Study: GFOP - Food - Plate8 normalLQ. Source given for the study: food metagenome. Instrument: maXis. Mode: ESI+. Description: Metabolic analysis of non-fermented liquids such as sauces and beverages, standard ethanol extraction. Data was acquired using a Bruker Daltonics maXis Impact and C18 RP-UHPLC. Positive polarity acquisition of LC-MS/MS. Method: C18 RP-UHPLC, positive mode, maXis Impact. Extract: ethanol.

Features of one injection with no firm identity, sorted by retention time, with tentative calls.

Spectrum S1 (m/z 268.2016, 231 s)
dominant, >50%: m/z 124.0862 [C6H10N3+],250.1913 [C14H24N3O+ (loss of H2O)],125.0704 [C6H9N2O+],142.0966 [C6H12N3O+],81.0447 [C4H5N2+]
major, 20-50%: m/z 107.0599 [C6H7N2+],95.0599 [C5H7N2+]
minor, 5-20%: m/z 251.1935,268.2020 [precursor],126.0737,144.0800 [C10H10N+]
trace, <5%: m/z 143.0987,83.0608,82.0477,97.0750,80.0488,150.0549,108.0640
Call: [M+H]+ of C14H25N3O2; best candidate, uncertain: CCCCCCCC(=O)NC(CO)Cc1cnc[nH]1. Class: Fatty Acyls.
Candidates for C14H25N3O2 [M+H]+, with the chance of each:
CCCCCCCC(=O)NC(CO)Cc1cnc[nH]1: 0.64
none of these: 0.36

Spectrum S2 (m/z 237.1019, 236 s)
dominant, >50%: m/z 237.1018 [precursor]
major, 20-50%: m/z 222.0777 [C14H10N2O+•]
minor, 5-20%: m/z 219.0916 [C15H11N2+ (loss of H2O)],194.0828 [C13H10N2+•],209.1088,221.0715
trace, <5%: m/z 142.0637 [C10H8N+ (loss of C5H5NO)],223.0814,220.0950,143.0731,167.0711,235.0838,192.0778,210.1012,182.0908,222.0414,193.0765,166.0610,156.0805,208.0669,169.0766,209.0667
Call: Ion formula probably C15H13N2O+. The call may need more than this one scan.

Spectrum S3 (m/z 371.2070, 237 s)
dominant, >50%: m/z 209.1534 [C13H21O2+],165.1261 [C11H17O+],137.0959 [C9H13O+],133.1000 [C10H13+],191.1416 [C13H19O+]
major, 20-50%: m/z 151.1125,149.1320 [C11H17+],135.0800 [C9H11O+]
minor, 5-20%: m/z 121.1013 [C9H13+],149.0938,109.0630,173.1340,147.1173,85.0279 [C4H5O2+],107.0870,123.1161 [C9H15+],145.0478,210.1576,134.1031,193.1571 [C13H21O+],112.1124,263.0822
Call: Ion C19H31O7+, likely [M+H]+ of C19H30O7; structure open.

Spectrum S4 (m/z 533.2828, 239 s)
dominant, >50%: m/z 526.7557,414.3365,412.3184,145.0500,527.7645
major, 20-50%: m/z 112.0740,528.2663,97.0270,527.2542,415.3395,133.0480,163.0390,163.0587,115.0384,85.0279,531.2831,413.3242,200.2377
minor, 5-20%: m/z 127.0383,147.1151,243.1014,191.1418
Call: Low-mass fragments fit 115.0384 C5H7O3+, 85.0279 C4H5O2+.

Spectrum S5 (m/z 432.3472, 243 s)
dominant, >50%: m/z 414.3369 [C27H44NO2+ (loss of H2O)]
major, 20-50%: m/z 415.3407
minor, 5-20%: m/z 112.0754 [C6H10NO+]
trace, <5%: m/z 416.3448,273.2194,161.1306,255.2090
Call: Tentatively CC1CNC2C(C)C3C(CC4C5CCC6CC(O)CCC6(C)C5CCC43C)OC2(O)C1 or a related isomer (C27H45NO3, [M+H]+). Class: Steroids and steroid derivatives.
Candidates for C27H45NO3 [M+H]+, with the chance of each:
CC1CNC2C(C)C3C(CC4C5CCC6CC(O)CCC6(C)C5CCC43C)OC2(O)C1: 0.19
CC1CNC2(CC1O)OC1CC3C4CCC5CC(O)CCC5(C)C4CCC3(C)C1C2C: 0.06
Peimine, CC1CCC2N(C1)CC1C3CC4C(CC(O)C5CC(O)CCC54C)C3CCC1C2(C)O: 0.03
none of these: 0.72

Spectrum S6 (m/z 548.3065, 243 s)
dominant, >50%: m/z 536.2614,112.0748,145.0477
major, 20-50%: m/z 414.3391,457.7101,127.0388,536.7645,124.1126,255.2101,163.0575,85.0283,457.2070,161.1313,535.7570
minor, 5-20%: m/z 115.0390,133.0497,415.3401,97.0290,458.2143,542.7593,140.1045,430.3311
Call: Ion formula probably C26H46NO11+. Some main peaks are unassigned, so the spectrum may be mixed.

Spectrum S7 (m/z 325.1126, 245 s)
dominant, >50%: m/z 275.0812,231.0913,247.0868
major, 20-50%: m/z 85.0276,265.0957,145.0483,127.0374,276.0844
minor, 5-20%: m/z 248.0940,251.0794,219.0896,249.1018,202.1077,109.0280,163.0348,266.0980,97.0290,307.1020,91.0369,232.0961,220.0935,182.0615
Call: Mass differences fit C6H12O6 to 145.0483. Low-mass fragments fit 85.0276 C4H5O2+.

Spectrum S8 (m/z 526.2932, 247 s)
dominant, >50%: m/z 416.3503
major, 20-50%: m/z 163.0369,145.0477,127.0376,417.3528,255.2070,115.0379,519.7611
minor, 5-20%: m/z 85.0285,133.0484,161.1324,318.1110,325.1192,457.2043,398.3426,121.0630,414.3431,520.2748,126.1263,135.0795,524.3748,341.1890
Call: Low-mass fragments fit 161.1324 C12H17+, 126.1263 C8H16N+, 115.0379 C5H7O3+, 85.0285 C4H5O2+.
